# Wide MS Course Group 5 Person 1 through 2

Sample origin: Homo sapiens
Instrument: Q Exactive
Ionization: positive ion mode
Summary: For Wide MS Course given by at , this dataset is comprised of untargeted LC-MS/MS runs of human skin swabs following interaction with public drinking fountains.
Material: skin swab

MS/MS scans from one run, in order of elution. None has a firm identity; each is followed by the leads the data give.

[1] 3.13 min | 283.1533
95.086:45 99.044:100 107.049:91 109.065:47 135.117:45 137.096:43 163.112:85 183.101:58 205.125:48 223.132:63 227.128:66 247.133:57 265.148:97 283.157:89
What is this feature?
Mass differences fit 2 H2O to 247.133, C2H4O2 to 223.132, C6H10O4 to 137.096. Fragments with one fitting formula: 135.117 C10H15+, 109.065 C7H9O+, 107.049 C7H7O+, 99.044 C5H7O2+, 95.086 C7H11+. No confident formula. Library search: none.

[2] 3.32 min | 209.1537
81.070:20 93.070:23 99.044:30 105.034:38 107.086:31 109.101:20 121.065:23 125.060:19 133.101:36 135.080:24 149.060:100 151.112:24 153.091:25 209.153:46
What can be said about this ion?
Ion C13H21O2+, likely [M+H]+ of C13H20O2; structure open.
Assigned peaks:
209.153 = C13H21O2+ (precursor)
153.091 = C9H13O2+ (C4H8 lost)
151.112 = C10H15O+ (C3H6O lost)
135.080 = C9H11O+ (C4H10O lost)
133.101 = C10H13+ (C3H8O2 lost)
125.060 = C7H9O2+ (C6H12 lost)
121.065 = C8H9O+ (C5H12O lost)
109.101 = C8H13+
107.086 = C8H11+
105.034 = C7H5O+
99.044 = C5H7O2+
93.070 = C7H9+
81.070 = C6H9+
Candidates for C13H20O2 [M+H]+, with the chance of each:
CC(=O)C=CC12OC1(C)CCCC2(C)C: 10%
CC1=CC(=O)CC(C)(C)C1C=CC(C)O: 6%
something else: 84%

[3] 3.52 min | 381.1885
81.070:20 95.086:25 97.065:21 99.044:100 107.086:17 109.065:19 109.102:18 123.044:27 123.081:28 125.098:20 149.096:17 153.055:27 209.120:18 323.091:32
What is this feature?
Fragments with one fitting formula: 109.102 C8H13+, 109.065 C7H9O+, 107.086 C8H11+, 99.044 C5H7O2+, 97.065 C6H9O+, 95.086 C7H11+, 81.070 C6H9+. No confident formula. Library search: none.

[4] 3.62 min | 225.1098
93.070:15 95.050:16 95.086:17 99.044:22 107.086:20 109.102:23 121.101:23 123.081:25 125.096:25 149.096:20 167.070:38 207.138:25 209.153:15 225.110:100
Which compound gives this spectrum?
Tentative composition C10H18NaO4+.
Assigned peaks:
225.110 = C10H18NaO4+ (precursor)
149.096 = C10H13O+ (H5NaO3 lost)
125.096 = C8H13O+
121.101 = C9H13+
109.102 = C8H13+
107.086 = C8H11+
99.044 = C5H7O2+
95.086 = C7H11+
95.050 = C6H7O+
93.070 = C7H9+

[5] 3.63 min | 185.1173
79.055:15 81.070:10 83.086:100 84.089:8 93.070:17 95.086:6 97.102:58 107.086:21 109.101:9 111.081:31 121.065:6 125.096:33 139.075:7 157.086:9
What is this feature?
Tentatively COC(=O)CCCCCCCC(=O)O (C10H18O4, [M+H-H2O]+).
Assigned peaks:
157.086 = C8H13O3+ (C2H4 lost)
139.075 = C8H11O2+ (C2H6O lost)
125.096 = C8H13O+ (C2H4O2 lost)
121.065 = C8H9O+ (C2H8O2 lost)
111.081 = C7H11O+ (C3H6O2 lost)
109.101 = C8H13+ (C2H4O3 lost)
107.086 = C8H11+ (C2H6O3 lost)
97.102 = C7H13+ (C3H4O3 lost)
95.086 = C7H11+ (C3H6O3 lost)
93.070 = C7H9+ (C3H8O3 lost)
83.086 = C6H11+
81.070 = C6H9+
79.055 = C6H7+
Candidates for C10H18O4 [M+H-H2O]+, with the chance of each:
COC(=O)CCCCCCCC(=O)O: 57%
Sebacic acid, O=C(O)CCCCCCCCC(=O)O: 6%
something else: 37%

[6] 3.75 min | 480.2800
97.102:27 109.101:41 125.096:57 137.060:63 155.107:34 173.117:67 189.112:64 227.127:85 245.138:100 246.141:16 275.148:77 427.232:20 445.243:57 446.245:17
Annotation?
Tentative composition C22H42NO10+.
Assigned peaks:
445.243 = C22H37O9+ (H2O + NH3 lost)
427.232 = C22H35O8+ (2 H2O + NH3 lost)
275.148 = C13H23O6+
245.138 = C12H21O5+
227.127 = C12H19O4+
189.112 = C9H17O4+
173.117 = C9H17O3+
155.107 = C9H15O2+
137.060 = C8H9O2+
125.096 = C8H13O+
109.101 = C8H13+
97.102 = C7H13+

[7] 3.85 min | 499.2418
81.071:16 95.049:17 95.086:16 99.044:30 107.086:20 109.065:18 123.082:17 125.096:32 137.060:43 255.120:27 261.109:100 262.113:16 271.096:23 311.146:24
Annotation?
Fragments with one fitting formula: 109.065 C7H9O+, 107.086 C8H11+, 99.044 C5H7O2+, 95.086 C7H11+, 95.049 C6H7O+. No confident formula. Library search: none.

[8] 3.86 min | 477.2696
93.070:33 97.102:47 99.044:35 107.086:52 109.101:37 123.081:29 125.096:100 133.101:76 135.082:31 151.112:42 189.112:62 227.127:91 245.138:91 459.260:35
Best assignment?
Tentative composition C23H41O10+. Another ion of the same compound would help confirm this.
Assigned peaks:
459.260 = C23H39O9+ (H2O lost)
245.138 = C12H21O5+
227.127 = C12H19O4+
189.112 = C9H17O4+
151.112 = C10H15O+
133.101 = C10H13+
125.096 = C8H13O+
109.101 = C8H13+
107.086 = C8H11+
99.044 = C5H7O2+
97.102 = C7H13+
93.070 = C7H9+

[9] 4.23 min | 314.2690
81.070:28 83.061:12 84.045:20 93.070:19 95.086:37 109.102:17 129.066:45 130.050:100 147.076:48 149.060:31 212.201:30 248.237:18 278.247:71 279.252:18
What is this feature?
Ion C18H36NO3+, likely [M+H]+ of C18H35NO3; structure open.
Assigned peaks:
278.247 = C18H32NO+ (2 H2O lost)
248.237 = C17H30N+ (CH6O3 lost)
212.201 = C13H26NO+
130.050 = C5H8NO3+
109.102 = C8H13+
95.086 = C7H11+
93.070 = C7H9+
84.045 = C4H6NO+
81.070 = C6H9+

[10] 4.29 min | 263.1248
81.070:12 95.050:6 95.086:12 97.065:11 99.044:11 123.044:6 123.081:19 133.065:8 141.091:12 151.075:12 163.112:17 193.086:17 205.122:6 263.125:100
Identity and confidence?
Tentative composition C10H19N2O6+. This spectrum alone may not be enough to confirm it.
Assigned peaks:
263.125 = C10H19N2O6+ (precursor)
151.075 = C9H11O2+
141.091 = C8H13O2+
133.065 = C9H9O+
123.044 = C7H7O2+
99.044 = C5H7O2+
97.065 = C6H9O+
95.086 = C7H11+
95.050 = C6H7O+
81.070 = C6H9+

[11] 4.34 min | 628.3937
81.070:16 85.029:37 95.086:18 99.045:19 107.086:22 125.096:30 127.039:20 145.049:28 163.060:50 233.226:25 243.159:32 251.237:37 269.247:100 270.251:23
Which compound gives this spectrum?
Fragments with one fitting formula: 107.086 C8H11+, 99.045 C5H7O2+, 95.086 C7H11+, 85.029 C4H5O2+, 81.070 C6H9+. No confident formula. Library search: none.

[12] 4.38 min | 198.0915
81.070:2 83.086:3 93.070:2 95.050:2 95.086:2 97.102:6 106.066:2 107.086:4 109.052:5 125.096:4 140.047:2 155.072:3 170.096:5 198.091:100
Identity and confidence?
Tentative composition C13H12NO+. This spectrum alone may not be enough to confirm it.

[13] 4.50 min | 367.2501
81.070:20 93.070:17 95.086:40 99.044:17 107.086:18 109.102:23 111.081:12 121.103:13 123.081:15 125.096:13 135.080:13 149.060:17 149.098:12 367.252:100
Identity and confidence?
Fragments with one fitting formula: 111.081 C7H11O+, 109.102 C8H13+, 107.086 C8H11+, 99.044 C5H7O2+, 95.086 C7H11+, 93.070 C7H9+, 81.070 C6H9+. Formula candidates: C18H39O5S+, score 0.11. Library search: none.

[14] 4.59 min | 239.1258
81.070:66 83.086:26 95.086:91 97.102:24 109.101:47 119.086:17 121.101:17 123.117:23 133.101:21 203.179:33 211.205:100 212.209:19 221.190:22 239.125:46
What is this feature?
Composition C11H20NaO4+; not identified further. Likely class: Fatty Acyls. Another ion of the same compound would help confirm this.
Assigned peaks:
239.125 = C11H20NaO4+ (precursor)
133.101 = C10H13+
123.117 = C9H15+
121.101 = C9H13+
119.086 = C9H11+
109.101 = C8H13+
97.102 = C7H13+
95.086 = C7H11+
83.086 = C6H11+
81.070 = C6H9+

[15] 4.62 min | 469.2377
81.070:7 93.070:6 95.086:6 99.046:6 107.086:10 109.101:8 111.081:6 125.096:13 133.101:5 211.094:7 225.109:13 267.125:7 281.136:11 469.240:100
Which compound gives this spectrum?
Ion C22H38NaO9+, likely [M+Na]+ of C22H38O9; structure open.
Assigned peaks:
469.240 = C22H38NaO9+ (precursor)
281.136 = C13H22NaO5+
225.109 = C10H18NaO4+
211.094 = C9H16NaO4+
133.101 = C10H13+
125.096 = C8H13O+
111.081 = C7H11O+
109.101 = C8H13+
107.086 = C8H11+
95.086 = C7H11+
93.070 = C7H9+
81.070 = C6H9+

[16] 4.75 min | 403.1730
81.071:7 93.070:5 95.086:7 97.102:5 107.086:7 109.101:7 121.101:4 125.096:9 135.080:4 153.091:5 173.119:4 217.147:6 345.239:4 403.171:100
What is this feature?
Ion C20H28NaO7+, likely [M+Na]+ of C20H28O7; structure open.
Assigned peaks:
403.171 = C20H28NaO7+ (precursor)
153.091 = C9H13O2+
135.080 = C9H11O+
125.096 = C8H13O+
121.101 = C9H13+
109.101 = C8H13+
107.086 = C8H11+
97.102 = C7H13+
95.086 = C7H11+
93.070 = C7H9+

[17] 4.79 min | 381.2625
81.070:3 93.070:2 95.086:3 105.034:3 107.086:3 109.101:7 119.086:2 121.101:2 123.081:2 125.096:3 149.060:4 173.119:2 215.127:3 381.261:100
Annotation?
Ion C20H38NaO5+, likely [M+Na]+ of C20H38O5; structure open. Another ion of the same compound would help confirm this.
Assigned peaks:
381.261 = C20H38NaO5+ (precursor)
215.127 = C11H19O4+
149.060 = C9H9O2+
125.096 = C8H13O+
121.101 = C9H13+
119.086 = C9H11+
109.101 = C8H13+
107.086 = C8H11+
105.034 = C7H5O+
95.086 = C7H11+
93.070 = C7H9+
81.070 = C6H9+

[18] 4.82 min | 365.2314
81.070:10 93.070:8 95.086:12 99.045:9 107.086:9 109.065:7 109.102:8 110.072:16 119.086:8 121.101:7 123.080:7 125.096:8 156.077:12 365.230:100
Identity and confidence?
Fragments with one fitting formula: 121.101 C9H13+, 119.086 C9H11+, 109.102 C8H13+, 109.065 C7H9O+, 107.086 C8H11+, 99.045 C5H7O2+, 95.086 C7H11+, 93.070 C7H9+, 81.070 C6H9+. No confident formula. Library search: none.

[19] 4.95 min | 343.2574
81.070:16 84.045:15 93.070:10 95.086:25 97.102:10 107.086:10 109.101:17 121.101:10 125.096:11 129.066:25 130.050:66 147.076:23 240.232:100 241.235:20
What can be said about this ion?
Ion C18H35N2O4+, likely [M+H]+ of C18H34N2O4; structure open.
Assigned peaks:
240.232 = C15H30NO+
147.076 = C5H11N2O3+
130.050 = C5H8NO3+
129.066 = C5H9N2O2+
125.096 = C8H13O+
121.101 = C9H13+
109.101 = C8H13+
107.086 = C8H11+
97.102 = C7H13+
95.086 = C7H11+
93.070 = C7H9+
84.045 = C4H6NO+
81.070 = C6H9+

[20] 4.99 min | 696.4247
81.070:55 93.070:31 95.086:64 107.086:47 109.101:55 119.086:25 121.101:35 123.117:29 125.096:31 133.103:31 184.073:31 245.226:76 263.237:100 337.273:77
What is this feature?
Fragments with one fitting formula: 123.117 C9H15+, 121.101 C9H13+, 119.086 C9H11+, 109.101 C8H13+, 107.086 C8H11+, 95.086 C7H11+, 93.070 C7H9+, 81.070 C6H9+. Formula candidates: C44H58NO6+, score 0.18. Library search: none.

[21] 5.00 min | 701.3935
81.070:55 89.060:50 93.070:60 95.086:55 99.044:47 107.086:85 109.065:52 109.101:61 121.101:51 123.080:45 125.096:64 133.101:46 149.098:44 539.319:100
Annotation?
Fragments with one fitting formula: 133.101 C10H13+, 121.101 C9H13+, 109.101 C8H13+, 109.065 C7H9O+, 107.086 C8H11+, 99.044 C5H7O2+, 95.086 C7H11+, 93.070 C7H9+, 89.060 C4H9O2+, 81.070 C6H9+. No confident formula. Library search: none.

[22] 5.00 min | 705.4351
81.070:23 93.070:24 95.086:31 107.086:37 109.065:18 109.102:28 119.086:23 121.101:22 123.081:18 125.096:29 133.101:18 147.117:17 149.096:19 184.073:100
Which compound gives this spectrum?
Fragments with one fitting formula: 147.117 C11H15+, 133.101 C10H13+, 121.101 C9H13+, 119.086 C9H11+, 109.102 C8H13+, 109.065 C7H9O+, 107.086 C8H11+, 95.086 C7H11+, 93.070 C7H9+, 81.070 C6H9+. No confident formula. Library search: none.

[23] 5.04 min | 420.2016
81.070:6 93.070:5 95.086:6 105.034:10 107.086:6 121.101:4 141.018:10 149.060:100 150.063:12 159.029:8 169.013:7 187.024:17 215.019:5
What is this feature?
Formula candidates: C22H30NO7+, score 0.68. If right, neutral C22H26O7, [M+NH4]+. Assuming C22H30NO7+: main product ions: 215.019 C8H7O7+, 187.024 C7H7O6+, 169.013 C7H5O5+, 159.029 C6H7O5+, 149.060 C9H9O2+, 141.018 C6H5O4+, 121.101 C9H13+, 107.086 C8H11+, 105.034 C7H5O+, 95.086 C7H11+, 93.070 C7H9+, 81.070 C6H9+. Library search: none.

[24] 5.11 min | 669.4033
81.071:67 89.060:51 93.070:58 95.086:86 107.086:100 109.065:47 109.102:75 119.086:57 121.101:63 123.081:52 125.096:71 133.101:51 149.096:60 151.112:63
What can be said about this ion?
Fragments with one fitting formula: 133.101 C10H13+, 121.101 C9H13+, 119.086 C9H11+, 109.102 C8H13+, 109.065 C7H9O+, 107.086 C8H11+, 95.086 C7H11+, 93.070 C7H9+, 89.060 C4H9O2+, 81.071 C6H9+. Formula candidates: C32H61O14+, score 0.42. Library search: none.

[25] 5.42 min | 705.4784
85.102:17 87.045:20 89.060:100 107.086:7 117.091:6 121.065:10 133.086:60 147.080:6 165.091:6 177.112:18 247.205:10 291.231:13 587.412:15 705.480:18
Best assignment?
Tentatively CCCCCCCCCc1ccc(OCCOCCOCCOCCOCCOCCOCCOCCOCCOCCOCCO)cc1 or a related isomer (C37H68O12, [M+H]+). Likely class: Phenol ethers.
Assigned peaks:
705.480 = C37H69O12+ (precursor)
587.412 = C32H59O9+
291.231 = C19H31O2+
247.205 = C17H27O+
177.112 = C8H17O4+
165.091 = C10H13O2+
147.080 = C10H11O+
133.086 = C6H13O3+
121.065 = C8H9O+
117.091 = C6H13O2+
107.086 = C8H11+
89.060 = C4H9O2+
87.045 = C4H7O2+
85.102 = C6H13+
Candidates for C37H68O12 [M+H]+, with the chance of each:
CCCCCCCCCc1ccc(OCCOCCOCCOCCOCCOCCOCCOCCOCCOCCOCCO)cc1: 38%
CCCCCCC(C)(C)c1ccc(OCCOCCOCCOCCOCCOCCOCCOCCOCCOCCOCCO)cc1: 4%
CCC(C)CCC(CC)c1ccc(OCCOCCOCCOCCOCCOCCOCCOCCOCCOCCOCCO)cc1: 3%
something else: 55%

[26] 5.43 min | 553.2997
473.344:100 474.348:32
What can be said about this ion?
Tentatively CCCCCCCCCCCCOCCOCCOCCOCCOCCOCCOS(=O)(=O)O or a related isomer (C24H50O10S, [M+Na]+). Likely class: Organic sulfuric acids and derivatives.
Assigned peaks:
473.344 = C24H50NaO7+ (SO3 lost)
Candidates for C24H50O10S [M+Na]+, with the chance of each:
CCCCCCCCCCCCOCCOCCOCCOCCOCCOCCOS(=O)(=O)O: 68%
something else: 32%

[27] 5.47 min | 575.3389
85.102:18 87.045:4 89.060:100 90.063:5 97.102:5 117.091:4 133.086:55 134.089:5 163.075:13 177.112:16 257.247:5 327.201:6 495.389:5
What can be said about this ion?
Fragments with one fitting formula: 89.060 C4H9O2+, 85.102 C6H13+. Formula candidates: C29H51O11+, score 0.17. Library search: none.

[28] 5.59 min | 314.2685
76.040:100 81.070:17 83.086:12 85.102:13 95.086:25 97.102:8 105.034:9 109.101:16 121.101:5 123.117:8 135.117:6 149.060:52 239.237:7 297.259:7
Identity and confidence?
Tentatively N-palmitoylglycine, CCCCCCCCCCCCCCCC(=O)NCC(=O)O or a related isomer (C18H35NO3, [M+H]+).
Assigned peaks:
239.237 = C16H31O+ (C2H5NO2 lost)
135.117 = C10H15+
123.117 = C9H15+
121.101 = C9H13+
109.101 = C8H13+
105.034 = C7H5O+
97.102 = C7H13+
95.086 = C7H11+
85.102 = C6H13+
83.086 = C6H11+
81.070 = C6H9+
76.040 = C2H6NO2+
Candidates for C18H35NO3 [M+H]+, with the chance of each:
N-palmitoylglycine, CCCCCCCCCCCCCCCC(=O)NCC(=O)O: 26%
something else: 74%

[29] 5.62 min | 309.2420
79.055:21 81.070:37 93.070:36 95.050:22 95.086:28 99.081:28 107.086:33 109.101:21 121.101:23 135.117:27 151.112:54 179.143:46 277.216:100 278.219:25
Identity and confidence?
Likely the lipid FA 18:3;O methyl ester (C19H32O3, [M+H]+).
Assigned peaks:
277.216 = C18H29O2+ (CH4O lost)
179.143 = C12H19O+
151.112 = C10H15O+
135.117 = C10H15+
121.101 = C9H13+
109.101 = C8H13+
107.086 = C8H11+
99.081 = C6H11O+
95.086 = C7H11+
95.050 = C6H7O+
93.070 = C7H9+
81.070 = C6H9+
79.055 = C6H7+
